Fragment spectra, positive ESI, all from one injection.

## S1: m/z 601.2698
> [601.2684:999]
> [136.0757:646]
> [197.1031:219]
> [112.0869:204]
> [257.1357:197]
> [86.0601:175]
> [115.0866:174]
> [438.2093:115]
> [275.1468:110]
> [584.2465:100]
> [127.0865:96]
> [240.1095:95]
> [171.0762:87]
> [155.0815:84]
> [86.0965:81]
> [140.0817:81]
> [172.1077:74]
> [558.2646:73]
Losses from the precursor: HNCO to 558.2646. Ranked ion formulas (unconfirmed): C26H41N4O12+, score 0.56. Under C26H41N4O12+: assigned ions: 584.2465 C26H38N3O12+, 558.2646 C25H40N3O11+, 438.2093 C17H32N3O10+, 197.1031 C8H13N4O2+, 172.1077 C7H14N3O2+, 171.0762 C7H11N2O3+, 155.0815 C7H11N2O2+, 140.0817 C6H10N3O+, 136.0757 C8H10NO+, 127.0865 C6H11N2O+, 115.0866 C5H11N2O+, 112.0869 C5H10N3+, 86.0965 C5H12N+, 86.0601 C4H8NO+. Retention 101 s.

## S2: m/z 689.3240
> [86.0602:999] [C4H8NO+]
> [171.0765:824] [C7H11N2O3+]
> [127.0866:565] [C6H11N2O+]
> [120.0807:525] [C8H10N+]
> [155.0815:515] [C7H11N2O2+]
> [143.0815:388] [C6H11N2O2+]
> [86.0964:358] [C5H12N+]
> [129.1020:328] [C6H13N2O+]
> [226.1187:249] [C10H16N3O3+]
> [115.0868:227] [C5H11N2O+]
> [84.0810:202] [C5H10N+]
> [141.1024:196] [C7H13N2O+]
> [169.0972:191] [C8H13N2O2+]
> [268.1285:171] [C12H18N3O4+]
> [169.1328:168] [C9H17N2O+]
> [242.1137:165]
> [112.0869:114] [C5H10N3+]
> [311.1713:114]
Best ion formula, uncertain: C31H45N8O10+. This ion alone may not settle the call. Retention 114 s.

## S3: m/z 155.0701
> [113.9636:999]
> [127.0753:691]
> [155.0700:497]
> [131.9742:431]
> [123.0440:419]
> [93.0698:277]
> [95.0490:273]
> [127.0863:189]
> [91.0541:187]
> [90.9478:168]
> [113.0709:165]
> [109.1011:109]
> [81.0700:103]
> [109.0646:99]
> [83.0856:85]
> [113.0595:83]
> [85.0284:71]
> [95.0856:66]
The ion is C8H11O3+. May be an in-source fragment. Retention 134 s.

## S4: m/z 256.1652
> [211.1439:999] [C11H19N2O2+ (CH3NO lost)]
> [143.0815:837] [C6H11N2O2+]
> [239.0825:114]
> [232.9283:101]
> [211.0868:82]
> [105.0335:77] [C7H5O+]
> [143.1177:52] [C7H15N2O+]
> [84.9596:50]
> [250.9384:49]
> [127.0861:48] [C6H11N2O+]
> [111.0440:44] [C6H7O2+]
> [176.9386:27]
> [204.9340:26]
> [183.0911:25]
> [86.0965:25]
> [158.9281:19]
> [84.0810:17]
> [213.1465:17]
C12H22N3O3+; most likely C12H21N3O3 as [M+H]+. No structure assigned. Class: Carboxylic acids and derivatives. Retention 168 s.

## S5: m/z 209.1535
> [125.0960:999] [C8H13O+ (C5H8O lost)]
> [84.9597:444]
> [99.0804:333] [C6H11O+]
> [133.1013:236] [C10H13+ (C3H8O2 lost)]
> [93.0699:213] [C7H9+]
> [151.1117:186] [C10H15O+ (C3H6O lost)]
> [99.0439:185] [C5H7O2+]
> [173.1326:178] [C13H17+ (2 H2O lost)]
> [153.0909:177] [C9H13O2+ (C4H8 lost)]
> [149.1324:175] [C11H17+ (C2H4O2 lost)]
> [143.9964:155]
> [191.1431:133] [C13H19O+ (H2O lost)]
> [107.0854:127] [C8H11+]
> [109.1011:115] [C8H13+]
> [102.9703:111]
> [163.1478:104] [C12H19+ (CH2O2 lost)]
> [131.0856:104] [C10H11+ (C3H10O2 lost)]
> [81.0701:103] [C6H9+]
The ion is C13H21O2+. This scan alone may not settle the call. Retention 197 s.

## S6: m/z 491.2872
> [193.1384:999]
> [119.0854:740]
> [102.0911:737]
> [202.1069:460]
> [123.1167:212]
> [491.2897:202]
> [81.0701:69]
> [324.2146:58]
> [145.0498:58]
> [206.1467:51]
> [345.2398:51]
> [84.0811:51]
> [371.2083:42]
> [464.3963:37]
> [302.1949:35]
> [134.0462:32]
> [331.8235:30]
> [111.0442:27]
Fragments with one fitting formula: 123.1167 C9H15+, 119.0854 C9H11+, 84.0811 C5H10N+, 81.0701 C6H9+. Retention 237 s.

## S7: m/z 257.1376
> [137.0960:999] [C9H13O+]
> [169.1223:999] [C10H17O2+ (C3H4O3 lost)]
> [109.1012:903] [C8H13+]
> [105.0335:742] [C7H5O+]
> [170.0598:521]
> [165.0913:329] [C10H13O2+ (C3H8O3 lost)]
> [106.0369:322]
> [257.1361:219] [C13H21O5+ precursor]
> [95.0855:198] [C7H11+]
> [119.0856:162] [C9H11+]
> [140.0677:90]
> [123.1166:89] [C9H15+]
> [120.9871:85]
> [91.0540:77] [C7H7+]
> [81.0701:69] [C6H9+]
> [203.1801:68]
> [197.1178:67] [C11H17O3+ (C2H4O2 lost)]
> [121.1012:63] [C9H13+]
C13H21O5+; most likely C13H20O5 as [M+H]+. No structure assigned. Retention 242 s.

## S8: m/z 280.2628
> [95.0854:999] [C7H11+]
> [81.0700:894] [C6H9+]
> [245.2263:737] [C18H29+ (H2O + NH3 lost)]
> [263.2367:713] [C18H31O+ (NH3 lost)]
> [109.1011:615] [C8H13+]
> [280.2623:535] [C18H34NO+ precursor]
> [83.0857:479] [C6H11+]
> [97.1011:430] [C7H13+]
> [123.1168:352] [C9H15+]
> [133.1011:295] [C10H13+]
> [121.1012:277] [C9H13+]
> [119.0856:268] [C9H11+]
> [147.1167:266] [C11H15+]
> [135.1167:220] [C10H15+]
> [161.1325:195]
> [93.0700:194] [C7H9+]
> [149.1329:189] [C11H17+]
> [107.0856:188] [C8H11+]
Probably FA 18:2 amide, C18H33NO, as [M+H]+. Retention 295 s.

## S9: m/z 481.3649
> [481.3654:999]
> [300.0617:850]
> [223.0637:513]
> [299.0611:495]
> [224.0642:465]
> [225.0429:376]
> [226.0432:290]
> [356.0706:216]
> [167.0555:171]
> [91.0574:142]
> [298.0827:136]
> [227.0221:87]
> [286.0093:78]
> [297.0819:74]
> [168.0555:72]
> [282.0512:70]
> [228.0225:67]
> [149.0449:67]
Reads as siloxane background ion. Retention 368 s.

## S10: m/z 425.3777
> [170.1539:999]
> [282.2788:826]
> [95.0855:798] [C7H11+]
> [109.1012:711] [C8H13+]
> [81.0700:654] [C6H9+]
> [107.0855:536] [C8H11+]
> [135.1167:449] [C10H15+]
> [121.1012:446] [C9H13+]
> [147.1168:426] [C11H15+]
> [149.1325:406] [C11H17+]
> [425.3769:365] [C30H49O+ precursor]
> [123.1167:354] [C9H15+]
> [187.1805:330]
> [93.0699:303] [C7H9+]
> [133.1012:278] [C10H13+]
> [169.1696:276]
> [281.2948:266]
> [175.1485:250] [C13H19+]
The ion is C30H49O+. Retention 423 s.

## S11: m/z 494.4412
> [89.0598:999]
> [133.0859:395]
> [85.1013:320] [C6H13+]
> [253.1646:271] [C11H25O6+]
> [177.1122:145]
> [147.1015:83] [C7H15O3+]
> [87.0442:78] [C4H7O2+]
> [170.0806:74]
> [476.3717:73]
> [83.0855:72] [C6H11+]
> [477.4123:69] [C27H57O6+ (NH3 lost)]
> [103.0753:67] [C5H11O2+]
> [114.0551:65]
> [225.2578:57] [C16H33+]
> [191.1277:54] [C9H19O4+]
> [206.1175:54]
> [97.1011:53] [C7H13+]
> [447.3459:51]
Best ion formula, uncertain: C27H60NO6+. Retention 429 s.

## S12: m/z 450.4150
> [85.1013:999] [C6H13+]
> [89.0597:728]
> [103.0754:691] [C5H11O2+]
> [209.1387:300] [C9H21O5+]
> [299.2942:269]
> [433.3883:232] [C25H53O5+ (NH3 lost)]
> [97.1011:225] [C7H13+]
> [415.3571:223]
> [83.0856:175] [C6H11+]
> [87.0803:172] [C5H11O+]
> [99.1171:150] [C7H15+]
> [147.1016:147] [C7H15O3+]
> [111.1168:136] [C8H15+]
> [133.0861:126]
> [447.3483:105]
> [101.0598:48] [C5H9O2+]
> [113.1324:47] [C8H17+]
> [151.0968:46] [C6H15O4+]
Tentatively 1-[2-[2-[2-(2-methoxyethoxy)ethoxy]ethoxy]ethoxy]hexadecane, CCCCCCCCCCCCCCCCOCCOCCOCCOCCOC or a related isomer (C25H52O5, [M+NH4]+). Class: Organooxygen compounds. Retention 432 s.
Possible structures for C25H52O5 [M+NH4]+ (probability): 1-[2-[2-[2-(2-methoxyethoxy)ethoxy]ethoxy]ethoxy]hexadecane, CCCCCCCCCCCCCCCCOCCOCCOCCOCCOC, p=51%; other, p=49%

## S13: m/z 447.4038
> [85.1013:999] [C6H13+]
> [89.0598:255]
> [117.0909:228] [C6H13O2+]
> [99.1169:100] [C7H15+]
> [133.0861:85]
> [97.1011:70] [C7H13+]
> [111.1169:65] [C8H15+]
> [83.0856:57] [C6H11+]
> [195.1228:55] [C8H19O5+]
> [255.2674:43] [C17H35O+]
> [127.1480:29]
> [113.1323:28]
> [313.3104:27]
> [141.1640:21]
> [119.0853:19]
> [197.2258:16]
> [175.1324:15]
> [185.7831:14]
Tentatively 2-[2-[2-(2-octadecoxyethoxy)ethoxy]ethoxy]ethanol, CCCCCCCCCCCCCCCCCCOCCOCCOCCOCCO or a related isomer (C26H54O5, [M+H]+). Class: Organooxygen compounds. Retention 448 s.
Possible structures for C26H54O5 [M+H]+ (probability): 2-[2-[2-(2-octadecoxyethoxy)ethoxy]ethoxy]ethanol, CCCCCCCCCCCCCCCCCCOCCOCCOCCOCCO, p=24%; 1-[2-[2-[2-(2-ethoxyethoxy)ethoxy]ethoxy]ethoxy]hexadecane, CCCCCCCCCCCCCCCCOCCOCCOCCOCCOCC, p=5%; CCCCCCCCCCCCCCOCC(C)OCC(C)OCC(C)OCC(C)O (in silico), p=4%; other, p=67%

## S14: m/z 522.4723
> [85.1013:999] [C6H13+]
> [117.0910:409] [C6H13O2+]
> [97.1012:183] [C7H13+]
> [313.3102:161]
> [255.2685:145] [C17H35O+]
> [99.1168:125] [C7H15+]
> [447.3437:110]
> [197.2257:90] [C14H29+]
> [83.0857:89] [C6H11+]
> [113.1323:80] [C8H17+]
> [175.1327:74] [C9H19O3+]
> [86.0965:69]
> [111.1169:66] [C8H15+]
> [127.1483:59] [C9H19+]
> [141.1637:58] [C10H21+]
> [125.1325:29]
> [101.0959:29]
> [505.4445:28]
C29H64NO6+; most likely C29H60O6 as [M+NH4]+. No structure assigned. Retention 456 s.
Possible structures for C29H60O6 [M+NH4]+ (probability): CCCCCCCCCCCCCCOCC(C)OCC(C)OCC(C)OCC(C)OCC(C)O (in silico), p=18%; other, p=82%

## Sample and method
Organism: Homo sapiens
Acquired on: Q Exactive
Preparation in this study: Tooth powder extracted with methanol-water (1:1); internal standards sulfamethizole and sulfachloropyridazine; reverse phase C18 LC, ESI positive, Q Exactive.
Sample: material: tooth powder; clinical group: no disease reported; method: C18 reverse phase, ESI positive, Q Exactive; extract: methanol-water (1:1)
Dataset: phase2 1000 teeth
Accession: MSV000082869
